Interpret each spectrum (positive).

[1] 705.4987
71.0853 13 C5H11+
85.1009 10 C6H13+
251.0449 7
327.0771 100 C18H16O4P+
453.2185 34 C27H34O4P+
579.3569 7 C36H52O4P+
Identity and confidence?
Best ion formula, uncertain: C45H70O4P+. Likely class: Organic phosphoric acids and derivatives. tR 24.2 min.
Ranked candidates for C45H69O4P [M+H]+: tris(2-nonylphenyl) phosphate, CCCCCCCCCc1ccccc1OP(=O)(Oc1ccccc1CCCCCCCCC)Oc1ccccc1CCCCCCCCC: 0.09; tris[2-(7-methyloctyl)phenyl] phosphate, CC(C)CCCCCCc1ccccc1OP(=O)(Oc1ccccc1CCCCCCC(C)C)Oc1ccccc1CCCCCCC(C)C: 0.07; tris(4-nonylphenyl) phosphate, CCCCCCCCCc1ccc(OP(=O)(Oc2ccc(CCCCCCCCC)cc2)Oc2ccc(CCCCCCCCC)cc2)cc1: 0.07; CCCCCCC(C)(C)c1ccc(OP(=O)(Oc2ccc(C(C)(C)CCCCCC)cc2)Oc2ccc(C(C)(C)CCCCCC)cc2)cc1 (in silico): 0.04; none of these: 0.73

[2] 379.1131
90.9762 4
142.9383 69 C2H4ClOS2+
160.9489 5
256.9050 4
287.7510 4
311.1260 100 C14H28ClOS2+ loss of CHNaO2
What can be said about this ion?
Best ion formula, uncertain: C15H29ClNaO3S2+. This ion alone may not settle the call. tR 24.5 min.

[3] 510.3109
132.0805 70 C9H10N+
136.0390 34 C7H6NO2+
248.1642 100 C15H22NO2+
398.1863 15 C25H24N3O2+
510.3109 79 precursor
Identity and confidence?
Likely Cyasorb, CCCCCCCCOc1ccc(-c2nc(-c3ccc(C)cc3C)nc(-c3ccc(C)cc3C)n2)c(O)c1 (C33H39N3O2, [M+H]+). Likely class: Phenol ethers. tR 24.5 min.
Ranked candidates for C33H39N3O2 [M+H]+: Cyasorb, CCCCCCCCOc1ccc(-c2nc(-c3ccc(C)cc3C)nc(-c3ccc(C)cc3C)n2)c(O)c1: 0.82; CCCCC(CC)COc1ccc(-c2nc(-c3ccc(C)cc3C)nc(-c3ccc(C)cc3C)n2)c(O)c1: 0.03; none of these: 0.15

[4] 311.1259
142.9382 100 C2H4ClOS2+
311.1265 23 precursor
What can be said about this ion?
Ion formula C14H28ClOS2+; adduct and structure open. A better scan would help confirm this. tR 24.6 min.

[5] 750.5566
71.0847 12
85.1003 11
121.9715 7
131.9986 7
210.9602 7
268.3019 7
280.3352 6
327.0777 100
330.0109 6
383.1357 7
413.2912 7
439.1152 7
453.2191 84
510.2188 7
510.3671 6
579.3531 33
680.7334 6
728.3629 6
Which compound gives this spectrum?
Fragments with one fitting formula: 85.1003 C6H13+, 71.0847 C5H11+. No formula scored well. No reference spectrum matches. tR 24.7 min.

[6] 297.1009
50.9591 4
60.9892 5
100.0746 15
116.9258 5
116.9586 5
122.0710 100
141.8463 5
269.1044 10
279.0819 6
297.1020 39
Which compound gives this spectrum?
Fragments with one fitting formula: 122.0710 C6H8N3+. Formula candidates: C12H17N4O3S+, score 0.08. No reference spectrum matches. tR 24.7 min.

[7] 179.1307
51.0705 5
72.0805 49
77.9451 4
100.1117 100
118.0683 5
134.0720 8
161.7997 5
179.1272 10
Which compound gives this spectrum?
Fragments with one fitting formula: 100.1117 C6H14N+, 72.0805 C4H10N+. No formula scored well. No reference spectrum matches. tR 24.7 min.

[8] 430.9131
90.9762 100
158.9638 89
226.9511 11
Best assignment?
Likely salt cluster ion: C6H6O12Na7+. tR 24.8 min.

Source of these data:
Source given for the study: environmental samples
Instrument: Q Exactive
Preparation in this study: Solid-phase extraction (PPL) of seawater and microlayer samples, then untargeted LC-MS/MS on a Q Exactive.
Material: sea surface microlayer
Setting: seaspray mesocosm
Extract: solid-phase extraction (PPL)
Title: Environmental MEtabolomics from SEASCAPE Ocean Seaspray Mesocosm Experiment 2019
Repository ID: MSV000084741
